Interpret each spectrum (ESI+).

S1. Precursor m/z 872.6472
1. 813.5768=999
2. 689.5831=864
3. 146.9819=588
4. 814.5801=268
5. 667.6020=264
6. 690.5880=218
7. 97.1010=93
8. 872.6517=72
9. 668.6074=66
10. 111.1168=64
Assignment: Losses from the precursor: C3H9N to 813.5768. C50H92NNaO7P+; most likely C50H92NO7P as [M+Na]+. No structure assigned. Likely class: Glycerophospholipids. Estimated probability 0.95. RT 22.8 min.

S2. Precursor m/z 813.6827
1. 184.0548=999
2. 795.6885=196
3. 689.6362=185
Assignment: Tentative composition C47H94N2O6P+. A better scan would help confirm this. Much of the strong signal is not assigned to this ion. RT 22.9 min.

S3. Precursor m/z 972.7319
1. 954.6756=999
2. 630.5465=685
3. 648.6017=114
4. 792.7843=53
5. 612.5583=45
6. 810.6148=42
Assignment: Composition C54H102NO13+; not identified further. A better scan would help confirm this. RT 22.9 min.

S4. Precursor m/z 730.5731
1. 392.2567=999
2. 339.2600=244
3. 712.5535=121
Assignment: Tentative composition C41H81NO7P+. Estimated probability 0.61. RT 22.9 min.

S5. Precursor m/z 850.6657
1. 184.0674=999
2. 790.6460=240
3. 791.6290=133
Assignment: Losses from the precursor: C2H4O2 to 790.6460. Tentative composition C50H93NO7P+. Much of the strong signal is not assigned to this ion. RT 23.0 min.

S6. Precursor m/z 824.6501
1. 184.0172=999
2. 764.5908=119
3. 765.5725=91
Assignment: Tentative composition C48H91NO7P+. A better scan would help confirm this. RT 23.0 min.

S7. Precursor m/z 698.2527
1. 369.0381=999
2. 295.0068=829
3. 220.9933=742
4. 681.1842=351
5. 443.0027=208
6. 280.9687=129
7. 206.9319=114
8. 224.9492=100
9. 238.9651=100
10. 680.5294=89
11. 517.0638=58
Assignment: Likely siloxane background ion. A better scan would help confirm this. Estimated probability 0.93. RT 23.0 min.

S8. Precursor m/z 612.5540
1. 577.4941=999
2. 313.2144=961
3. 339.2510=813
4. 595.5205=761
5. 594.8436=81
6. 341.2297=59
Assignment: Composition C37H74NO5+; not identified further. A better scan would help confirm this. RT 23.2 min.

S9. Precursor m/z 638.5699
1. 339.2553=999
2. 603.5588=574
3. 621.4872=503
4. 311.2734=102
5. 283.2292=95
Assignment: Composition C39H76NO5+; not identified further. A better scan would help confirm this. RT 23.2 min.

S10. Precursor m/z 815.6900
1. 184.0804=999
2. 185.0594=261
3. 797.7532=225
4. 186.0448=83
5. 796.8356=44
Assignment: Tentative composition C47H94N2O6P+. What was isolated is the M+2 isotope of that ion. RT 23.3 min.

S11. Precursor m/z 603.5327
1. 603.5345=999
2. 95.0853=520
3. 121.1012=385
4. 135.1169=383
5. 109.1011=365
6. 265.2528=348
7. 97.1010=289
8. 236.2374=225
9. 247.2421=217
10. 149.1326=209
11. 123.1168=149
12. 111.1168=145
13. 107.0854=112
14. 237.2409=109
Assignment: C39H71O4+; most likely C39H72O5 as [M+H-H2O]+. No structure assigned. Likely class: Glycerolipids. Estimated probability 0.87. RT 23.3 min.

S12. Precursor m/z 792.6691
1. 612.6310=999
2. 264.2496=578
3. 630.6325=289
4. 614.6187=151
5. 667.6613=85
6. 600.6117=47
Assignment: Likely the lipid HexCer 42:2;O2 (C48H91NO8, [M+H-H2O]+). A better scan would help confirm this. Estimated probability 0.76. RT 23.4 min.

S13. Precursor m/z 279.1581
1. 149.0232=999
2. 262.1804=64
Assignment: C16H23O4+; most likely C16H22O4 as [M+H]+. No structure assigned. Likely class: Benzene and substituted derivatives. Estimated probability 0.77. RT 23.4 min.
Candidates for C16H22O4 [M+H]+, with the chance of each: Dibutyl phthalate, CCCCOC(=O)c1ccccc1C(=O)OCCCC 27% | Octyl hydrogen phthalate, CCCCCCCCOC(=O)c1ccccc1C(=O)O 7% | Diisobutyl phthalate, CC(C)COC(=O)c1ccccc1C(=O)OCC(C)C 7% | none of these 59%

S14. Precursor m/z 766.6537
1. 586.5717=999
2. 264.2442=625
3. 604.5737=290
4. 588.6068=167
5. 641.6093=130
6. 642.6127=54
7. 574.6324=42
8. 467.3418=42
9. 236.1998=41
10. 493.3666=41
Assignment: Composition C46H88NO7+; not identified further. A better scan would help confirm this. RT 23.5 min.

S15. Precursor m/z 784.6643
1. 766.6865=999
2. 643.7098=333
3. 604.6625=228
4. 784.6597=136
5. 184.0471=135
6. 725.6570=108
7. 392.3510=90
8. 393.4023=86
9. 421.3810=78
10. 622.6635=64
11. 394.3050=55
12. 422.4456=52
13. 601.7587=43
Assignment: Tentative composition C46H90NO8+. A better scan would help confirm this. Much of the strong signal is not assigned to this ion. RT 23.5 min.

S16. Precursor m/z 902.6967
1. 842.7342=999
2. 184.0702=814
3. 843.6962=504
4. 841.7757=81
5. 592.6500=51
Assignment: Tentative composition C54H97NO7P+. A better scan would help confirm this. RT 23.6 min.

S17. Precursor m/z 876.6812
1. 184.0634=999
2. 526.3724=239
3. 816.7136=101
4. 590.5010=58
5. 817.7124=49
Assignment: Tentative composition C52H95NO7P+. A better scan would help confirm this. RT 23.6 min.

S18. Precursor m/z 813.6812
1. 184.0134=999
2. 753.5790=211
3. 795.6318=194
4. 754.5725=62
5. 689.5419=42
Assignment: Tentative composition C47H94N2O6P+. A better scan would help confirm this. Estimated probability 0.72. RT 23.7 min.

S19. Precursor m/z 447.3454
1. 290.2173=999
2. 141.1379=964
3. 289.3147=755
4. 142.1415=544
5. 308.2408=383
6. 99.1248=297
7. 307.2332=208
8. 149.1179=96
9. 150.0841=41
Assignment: Tentative composition C28H47O4+. Much of the strong signal is not assigned to this ion. RT 23.7 min.

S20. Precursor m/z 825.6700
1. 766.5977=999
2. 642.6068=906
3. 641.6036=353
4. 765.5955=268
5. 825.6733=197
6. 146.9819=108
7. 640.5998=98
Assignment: Losses from the precursor: C3H9N to 766.5977. Likely the lipid SM 41:1;O2 (C46H93N2O6P, [M+Na]+). What was isolated is the M+2 isotope of that ion. Estimated probability 0.77. RT 23.7 min.

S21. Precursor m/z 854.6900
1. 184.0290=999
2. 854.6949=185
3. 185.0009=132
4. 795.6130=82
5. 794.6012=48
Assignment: Tentative composition C50H95NO7P+. What was isolated is the M+2 isotope of that ion. Estimated probability 0.60. RT 23.9 min.

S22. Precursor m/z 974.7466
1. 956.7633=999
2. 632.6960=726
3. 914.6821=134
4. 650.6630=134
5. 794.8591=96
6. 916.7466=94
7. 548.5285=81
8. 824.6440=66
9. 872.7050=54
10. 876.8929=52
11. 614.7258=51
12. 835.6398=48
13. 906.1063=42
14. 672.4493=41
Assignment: Tentative composition C54H104NO13+. A better scan would help confirm this. Much of the strong signal is not assigned to this ion. RT 23.9 min.

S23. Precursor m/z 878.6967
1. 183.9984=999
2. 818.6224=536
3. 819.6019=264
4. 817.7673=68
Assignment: Tentative composition C52H97NO7P+. A better scan would help confirm this. RT 23.9 min.

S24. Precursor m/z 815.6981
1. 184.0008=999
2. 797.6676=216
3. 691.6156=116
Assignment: Likely the lipid SM 42:1;O2 (C47H95N2O6P, [M+H]+). Estimated probability 0.78. RT 24.0 min.

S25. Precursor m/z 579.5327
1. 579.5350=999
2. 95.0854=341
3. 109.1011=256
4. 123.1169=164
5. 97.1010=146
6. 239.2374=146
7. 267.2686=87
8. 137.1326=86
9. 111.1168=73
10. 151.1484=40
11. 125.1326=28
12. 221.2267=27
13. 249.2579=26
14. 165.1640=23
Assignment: Tentative composition C37H71O4+. RT 24.0 min.

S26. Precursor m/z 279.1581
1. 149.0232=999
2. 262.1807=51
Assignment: C16H23O4+; most likely C16H22O4 as [M+H]+. No structure assigned. A better scan would help confirm this. Estimated probability 0.82. RT 24.1 min.
Candidates for C16H22O4 [M+H]+, with the chance of each: Diisobutyl phthalate, CC(C)COC(=O)c1ccccc1C(=O)OCC(C)C 27% | Dibutyl phthalate, CCCCOC(=O)c1ccccc1C(=O)OCCCC 7% | Octyl hydrogen phthalate, CCCCCCCCOC(=O)c1ccccc1C(=O)O 6% | none of these 60%

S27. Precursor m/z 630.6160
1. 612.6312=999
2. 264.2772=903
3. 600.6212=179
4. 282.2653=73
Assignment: Composition C42H80NO2+; not identified further. A better scan would help confirm this. Much of the strong signal is not assigned to this ion. RT 24.3 min.

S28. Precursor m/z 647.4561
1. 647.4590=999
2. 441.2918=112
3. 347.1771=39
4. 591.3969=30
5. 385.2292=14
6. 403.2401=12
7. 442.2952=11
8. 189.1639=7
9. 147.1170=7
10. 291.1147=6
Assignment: Losses from the precursor: C4H8 to 591.3969. Tentatively Irgafos 168, CC(C)(C)c1ccc(OP(Oc2ccc(C(C)(C)C)cc2C(C)(C)C)Oc2ccc(C(C)(C)C)cc2C(C)(C)C)c(C(C)(C)C)c1 (C42H63O3P, [M+H]+). Estimated probability 0.61. RT 24.5 min.
Candidates for C42H63O3P [M+H]+, with the chance of each: Irgafos 168, CC(C)(C)c1ccc(OP(Oc2ccc(C(C)(C)C)cc2C(C)(C)C)Oc2ccc(C(C)(C)C)cc2C(C)(C)C)c(C(C)(C)C)c1 61% | tris(3,5-ditert-butylphenyl) phosphite, CC(C)(C)c1cc(OP(Oc2cc(C(C)(C)C)cc(C(C)(C)C)c2)Oc2cc(C(C)(C)C)cc(C(C)(C)C)c2)cc(C(C)(C)C)c1 7% | none of these 32%

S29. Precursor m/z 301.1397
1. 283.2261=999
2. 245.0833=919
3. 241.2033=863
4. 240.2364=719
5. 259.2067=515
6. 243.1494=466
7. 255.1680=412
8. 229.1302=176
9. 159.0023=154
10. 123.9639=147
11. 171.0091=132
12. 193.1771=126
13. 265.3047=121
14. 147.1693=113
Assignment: Composition C16H22NaO4+; not identified further. This ion alone may not settle the call. Much of the strong signal is not assigned to this ion. RT 24.6 min.

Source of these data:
Species: Homo sapiens
Instrument: LTQ Velos ETD
Study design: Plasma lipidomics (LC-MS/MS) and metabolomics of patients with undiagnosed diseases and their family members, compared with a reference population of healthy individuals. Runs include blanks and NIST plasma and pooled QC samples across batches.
Material: blood plasma
Method: LC-MS/MS lipidomics, positive mode
Clinical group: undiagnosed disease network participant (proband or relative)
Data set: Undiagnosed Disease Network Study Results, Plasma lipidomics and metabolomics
